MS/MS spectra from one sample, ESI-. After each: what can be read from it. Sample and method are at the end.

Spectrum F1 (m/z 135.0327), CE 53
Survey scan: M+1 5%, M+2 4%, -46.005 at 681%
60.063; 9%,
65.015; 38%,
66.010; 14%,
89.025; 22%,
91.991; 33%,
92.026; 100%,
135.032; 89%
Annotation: Losses from the precursor: HNCO to 92.026. No formula scored well. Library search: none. tR 14.6 min.

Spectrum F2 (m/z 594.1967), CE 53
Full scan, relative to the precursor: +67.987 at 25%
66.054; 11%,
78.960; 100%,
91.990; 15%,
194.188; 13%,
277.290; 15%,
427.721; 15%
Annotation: Candidate ion formulas, none certain: C24H37NO14P-, score 0.08. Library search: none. tR 14.6 min.

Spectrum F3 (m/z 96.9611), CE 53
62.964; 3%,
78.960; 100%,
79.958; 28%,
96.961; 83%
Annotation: Likely inorganic or metal-containing ion. The spectrum may be mixed. tR 14.7 min.

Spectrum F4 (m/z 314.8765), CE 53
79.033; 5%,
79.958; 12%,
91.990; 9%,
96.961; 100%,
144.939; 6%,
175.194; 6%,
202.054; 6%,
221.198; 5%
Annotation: Likely inorganic or metal-containing ion. tR 15.1 min.

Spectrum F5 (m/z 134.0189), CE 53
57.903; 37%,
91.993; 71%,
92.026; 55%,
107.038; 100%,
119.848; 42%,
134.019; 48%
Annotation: Best ion formula, uncertain: C5HN4O-. What was isolated is the M+1 isotope of that ion. The spectrum may be mixed. tR 15.2 min.

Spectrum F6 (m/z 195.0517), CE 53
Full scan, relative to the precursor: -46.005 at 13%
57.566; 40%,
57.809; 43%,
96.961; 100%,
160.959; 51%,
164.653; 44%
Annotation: Best ion formula, uncertain: C6H11O7-. This scan alone may not settle the call. Much of the strong signal is not assigned to this ion. tR 15.8 min.

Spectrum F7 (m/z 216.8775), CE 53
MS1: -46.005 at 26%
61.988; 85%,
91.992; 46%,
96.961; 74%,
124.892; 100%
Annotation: Likely inorganic or metal-containing ion. tR 15.9 min.

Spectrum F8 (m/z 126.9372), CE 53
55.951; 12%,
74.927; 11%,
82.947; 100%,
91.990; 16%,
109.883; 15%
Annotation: Likely inorganic or metal-containing ion. tR 16.2 min.

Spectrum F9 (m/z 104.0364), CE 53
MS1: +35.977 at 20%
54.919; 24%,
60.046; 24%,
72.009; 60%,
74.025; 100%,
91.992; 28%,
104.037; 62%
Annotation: Losses from the precursor: CH2O to 74.025, CH4O to 72.009, CO2 to 60.046. Small ions: 74.025 C2H4NO2-, 72.009 C2H2NO2-, 60.046 C2H6NO-. Often a marker: 74.025 (glycinate); isomers are possible. No formula scored well. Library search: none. tR 16.2 min.

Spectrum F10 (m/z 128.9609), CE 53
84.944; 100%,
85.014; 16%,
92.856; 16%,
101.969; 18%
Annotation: Likely inorganic or metal-containing ion. The spectrum may be mixed. tR 16.3 min.

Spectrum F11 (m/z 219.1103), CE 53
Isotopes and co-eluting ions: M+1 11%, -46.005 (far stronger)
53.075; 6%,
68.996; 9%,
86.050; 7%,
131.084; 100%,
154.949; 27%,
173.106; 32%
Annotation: Best ion formula, uncertain: C7H15N4O4-. tR 16.5 min.

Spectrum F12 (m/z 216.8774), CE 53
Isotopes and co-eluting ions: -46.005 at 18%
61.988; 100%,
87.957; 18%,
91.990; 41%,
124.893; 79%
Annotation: Likely inorganic or metal-containing ion. tR 16.8 min.

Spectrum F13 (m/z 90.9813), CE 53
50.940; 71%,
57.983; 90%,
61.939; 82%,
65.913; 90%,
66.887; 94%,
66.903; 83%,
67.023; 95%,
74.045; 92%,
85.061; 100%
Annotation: Likely inorganic or metal-containing ion. The spectrum may be mixed. tR 17.0 min.

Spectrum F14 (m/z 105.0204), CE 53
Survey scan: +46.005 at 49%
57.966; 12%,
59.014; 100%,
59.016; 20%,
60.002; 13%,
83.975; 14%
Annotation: Losses from the precursor: CH2O2 to 59.014. Small ions: 59.014 C2H3O2-. No formula scored well. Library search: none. tR 17.5 min.

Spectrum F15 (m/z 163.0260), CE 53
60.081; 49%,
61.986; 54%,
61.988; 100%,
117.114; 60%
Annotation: Best ion formula, uncertain: C6H3N4O2-. The spectrum may be mixed. tR 17.6 min.

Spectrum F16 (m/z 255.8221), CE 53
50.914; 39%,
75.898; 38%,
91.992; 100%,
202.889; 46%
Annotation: Likely inorganic or metal-containing ion. tR 18.2 min.

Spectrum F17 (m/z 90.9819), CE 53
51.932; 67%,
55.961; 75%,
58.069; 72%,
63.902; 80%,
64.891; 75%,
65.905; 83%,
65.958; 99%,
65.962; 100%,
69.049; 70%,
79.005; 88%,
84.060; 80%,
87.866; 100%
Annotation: Likely inorganic or metal-containing ion. The spectrum may be mixed. tR 18.5 min.

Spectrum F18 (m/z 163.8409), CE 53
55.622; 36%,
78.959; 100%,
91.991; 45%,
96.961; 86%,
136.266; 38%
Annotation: Likely inorganic or metal-containing ion. The spectrum may be mixed. tR 18.8 min.

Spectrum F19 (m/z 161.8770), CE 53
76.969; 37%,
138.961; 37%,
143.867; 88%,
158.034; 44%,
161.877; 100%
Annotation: Likely inorganic or metal-containing ion. tR 18.8 min.

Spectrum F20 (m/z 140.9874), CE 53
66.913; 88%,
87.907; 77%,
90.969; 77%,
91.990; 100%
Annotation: Likely inorganic or metal-containing ion. tR 19.9 min.

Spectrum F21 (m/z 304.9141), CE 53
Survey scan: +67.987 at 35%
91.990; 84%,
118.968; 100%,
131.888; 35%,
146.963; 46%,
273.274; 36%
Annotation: Likely inorganic or metal-containing ion. This scan alone may not settle the call. tR 20.4 min.

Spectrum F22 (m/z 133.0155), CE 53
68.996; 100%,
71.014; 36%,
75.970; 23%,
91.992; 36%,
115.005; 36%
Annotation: Losses from the precursor: H2O to 115.005. Small ions: 71.014 C3H3O2-. No formula scored well. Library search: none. The spectrum may be mixed. tR 20.9 min.

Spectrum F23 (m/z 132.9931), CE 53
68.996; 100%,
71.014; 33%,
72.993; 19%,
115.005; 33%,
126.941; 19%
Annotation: Small ions: 71.014 C3H3O2-. No formula scored well. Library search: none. The spectrum may be mixed. tR 21.4 min.

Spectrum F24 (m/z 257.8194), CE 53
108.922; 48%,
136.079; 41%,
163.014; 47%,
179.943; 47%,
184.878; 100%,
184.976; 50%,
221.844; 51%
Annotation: Likely inorganic or metal-containing ion. tR 22.0 min.

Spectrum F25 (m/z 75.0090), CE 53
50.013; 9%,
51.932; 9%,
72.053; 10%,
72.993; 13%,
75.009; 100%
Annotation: Best ion formula, uncertain: C2H3O3-. tR 22.1 min.

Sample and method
Organism: Mus musculus
Mass spectrometer: Thermo Q Exactive Orbitrap
Time: 4 h after injection
Material: duodenum intestinal content
Dose: 3 µg per mouse
Treatment: intracerebroventricular leptin
This injection: sample source: Intestinal content; chromatography: HILIC; Merck SeQuant ZIC-HILIC (150 x 2.1 mm, 5 µm)
Data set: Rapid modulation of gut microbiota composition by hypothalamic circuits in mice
